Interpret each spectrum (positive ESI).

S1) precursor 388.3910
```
[119.0852] 100 [C9H11+]
[268.2992] 24 [C18H38N+ loss of C9H12]
[270.3149] 4 [C18H40N+ loss of C9H10]
[388.3926] 52 [C27H50N+ (precursor)]
```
C27H50N+; most likely C27H50N as [M]+. No structure assigned. Likely class: Benzene and substituted derivatives. tR 1403 s.
Structure candidates for C27H50N [M]+, most likely first: 0.30 (4-ethylphenyl)methyl-hexadecyl-dimethylazanium, CCCCCCCCCCCCCCCC[N+](C)(C)Cc1ccc(CC)cc1; 0.70 something else

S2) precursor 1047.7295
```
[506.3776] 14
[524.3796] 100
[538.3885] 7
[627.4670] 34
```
Ion formula C52H109N2O14P2+; adduct and structure open. This scan alone may not settle the call. Some main peaks are unassigned, so the spectrum may be mixed. tR 1386 s.

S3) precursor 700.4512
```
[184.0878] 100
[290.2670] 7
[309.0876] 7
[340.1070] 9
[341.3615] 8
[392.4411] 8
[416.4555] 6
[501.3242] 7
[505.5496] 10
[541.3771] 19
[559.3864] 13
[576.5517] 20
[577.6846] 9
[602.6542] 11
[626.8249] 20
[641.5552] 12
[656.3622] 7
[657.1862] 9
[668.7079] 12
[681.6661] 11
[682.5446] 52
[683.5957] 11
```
Best ion formula, uncertain: C37H67NO9P+. This scan alone may not settle the call. tR 1398 s.

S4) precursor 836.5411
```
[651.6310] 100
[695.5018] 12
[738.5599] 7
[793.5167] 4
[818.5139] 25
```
Ion formula C46H79NO10P+; adduct and structure open. This scan alone may not settle the call. Some main peaks are unassigned, so the spectrum may be mixed. tR 1426 s.

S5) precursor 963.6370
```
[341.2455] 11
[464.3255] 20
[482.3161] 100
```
Ion formula C46H97N2O14P2+; adduct and structure open. This scan alone may not settle the call. tR 1425 s.

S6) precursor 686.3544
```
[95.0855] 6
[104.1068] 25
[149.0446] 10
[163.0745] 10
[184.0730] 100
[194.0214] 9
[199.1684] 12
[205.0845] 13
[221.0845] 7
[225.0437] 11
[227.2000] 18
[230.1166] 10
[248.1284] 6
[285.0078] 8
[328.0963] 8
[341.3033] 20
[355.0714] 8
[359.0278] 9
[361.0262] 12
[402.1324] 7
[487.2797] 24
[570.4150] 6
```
Small ions: 104.1068 C5H14NO+, 95.0855 C7H11+. Commonly read as 104.1068 (choline), though other structures fit. Formula candidates: C34H58NO9P2+ (score 0.11, explains 100%). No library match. tR 1384 s.

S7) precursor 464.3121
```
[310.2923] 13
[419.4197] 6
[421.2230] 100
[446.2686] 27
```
Ion formula C23H47NO6P+; adduct and structure open. This scan alone may not settle the call. Some main peaks are unassigned, so the spectrum may be mixed. tR 1428 s.

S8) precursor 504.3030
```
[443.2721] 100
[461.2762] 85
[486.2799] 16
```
Ion formula C23H48NNaO7P+; adduct and structure open. This scan alone may not settle the call. Some main peaks are unassigned, so the spectrum may be mixed. tR 1415 s.

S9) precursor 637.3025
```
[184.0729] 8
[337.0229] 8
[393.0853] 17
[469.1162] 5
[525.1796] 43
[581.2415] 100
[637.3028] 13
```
Precursor loses C4H8 to 581.2415. Formula candidates: C27H50NaO15+ (score 0.08, explains 97%). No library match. tR 1388 s.

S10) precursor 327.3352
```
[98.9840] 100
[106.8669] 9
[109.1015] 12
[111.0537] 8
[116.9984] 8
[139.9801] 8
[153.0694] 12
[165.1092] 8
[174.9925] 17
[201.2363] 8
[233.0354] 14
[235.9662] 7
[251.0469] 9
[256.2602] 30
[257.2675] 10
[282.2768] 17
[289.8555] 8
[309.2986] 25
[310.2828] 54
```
Best ion formula, uncertain: C20H43N2O+. This scan alone may not settle the call. tR 1407 s.

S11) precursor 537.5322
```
[256.2441] 33
[281.0908] 4
[282.2435] 100 [C17H32NO2+]
[409.2637] 5
[409.9809] 4
[504.1512] 8
[519.5366] 6
[520.2059] 22
```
Best ion formula, uncertain: C34H69N2O2+. This scan alone may not settle the call. tR 1400 s.

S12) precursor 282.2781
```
[95.0854] 10 [C7H11+ loss of C11H25NO]
[97.0647] 4 [C6H9O+ loss of C12H27N]
[97.1011] 15 [C7H13+ loss of C11H23NO]
[100.0755] 6 [C5H10NO+ loss of C13H26]
[109.1010] 8 [C8H13+ loss of C10H23NO]
[111.0802] 5 [C7H11O+ loss of C11H25N]
[111.1167] 9 [C8H15+ loss of C10H21NO]
[114.0911] 10 [C6H12NO+ loss of C12H24]
[121.1010] 7 [C9H13+ loss of C9H23NO]
[123.1166] 4 [C9H15+ loss of C9H21NO]
[125.0959] 5 [C8H13O+ loss of C10H23N]
[128.1067] 8 [C7H14NO+ loss of C11H22]
[135.1166] 12 [C10H15+ loss of C8H21NO]
[139.1115] 4 [C9H15O+ loss of C9H21N]
[142.1224] 6 [C8H16NO+ loss of C10H20]
[149.1323] 11 [C11H17+ loss of C7H19NO]
[156.1381] 5 [C9H18NO+ loss of C9H18]
[163.1478] 7
[177.1634] 4
[247.2416] 32 [C18H31+ loss of H2O + NH3]
[265.2522] 28 [C18H33O+ loss of NH3]
[282.2787] 100 [C18H36NO+ (precursor)]
```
Tentatively the lipid FA 18:1 amide (C18H35NO, [M+H]+). tR 1423 s.

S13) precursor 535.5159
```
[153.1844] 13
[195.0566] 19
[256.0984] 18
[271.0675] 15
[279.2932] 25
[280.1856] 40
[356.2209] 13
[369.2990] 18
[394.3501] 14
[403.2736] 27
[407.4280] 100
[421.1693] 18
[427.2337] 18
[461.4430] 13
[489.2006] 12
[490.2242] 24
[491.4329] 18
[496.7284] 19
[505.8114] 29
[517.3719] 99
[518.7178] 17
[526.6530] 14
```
Best ion formula, uncertain: C34H67N2O2+. This scan alone may not settle the call. tR 1392 s.

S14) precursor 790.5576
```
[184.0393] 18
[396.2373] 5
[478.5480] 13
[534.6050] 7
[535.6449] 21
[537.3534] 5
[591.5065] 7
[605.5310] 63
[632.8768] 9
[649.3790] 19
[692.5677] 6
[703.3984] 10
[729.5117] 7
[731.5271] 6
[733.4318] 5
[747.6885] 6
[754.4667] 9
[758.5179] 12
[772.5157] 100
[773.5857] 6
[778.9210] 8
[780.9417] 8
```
Best ion formula, uncertain: C42H81NO10P+. This scan alone may not settle the call. tR 1412 s.

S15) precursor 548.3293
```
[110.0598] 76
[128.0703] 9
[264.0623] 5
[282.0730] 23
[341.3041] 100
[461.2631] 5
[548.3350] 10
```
Small ions: 128.0703 C6H10NO2+, 110.0598 C6H8NO+. No confident formula. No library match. tR 1402 s.

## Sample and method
Source: Mus musculus
MS platform: LTQ Orbitrap Velos
Time: 2 days
Extract: MPLEx chloroform/methanol, lipid phase
Strain: C57BL/6J
Method: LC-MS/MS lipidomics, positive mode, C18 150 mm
Treatment: wild-type West Nile virus
Material: brain cortex
Study: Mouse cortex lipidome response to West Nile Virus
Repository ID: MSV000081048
